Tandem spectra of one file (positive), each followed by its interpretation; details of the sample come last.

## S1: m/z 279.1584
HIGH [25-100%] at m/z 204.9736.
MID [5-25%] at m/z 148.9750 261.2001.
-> Likely inorganic or metal-containing ion. Estimated probability 0.80. tR 40.1 min.

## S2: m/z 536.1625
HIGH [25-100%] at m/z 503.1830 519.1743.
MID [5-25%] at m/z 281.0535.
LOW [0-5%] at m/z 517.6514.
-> Likely siloxane background ion. This scan alone may not settle the call. Estimated probability 0.93. tR 40.1 min.

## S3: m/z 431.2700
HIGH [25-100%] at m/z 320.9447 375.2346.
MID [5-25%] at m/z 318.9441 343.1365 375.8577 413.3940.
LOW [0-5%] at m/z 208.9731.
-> Best ion formula, uncertain: C28H35N2O2+. This scan alone may not settle the call. Estimated probability 0.63. tR 40.1 min.
Fragment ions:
m/z 375.2346 C26H31O2+ loss of C2H4N2

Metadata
Species: Homo sapiens
Mass spectrometer: LTQ Orbitrap Velos
Sample metadata: method: lipidomics LC-MS/MS, HSST3 column, positive mode; material: primary lung fibroblasts; time: 24 h; treatment: icMERS-CoV infection
Data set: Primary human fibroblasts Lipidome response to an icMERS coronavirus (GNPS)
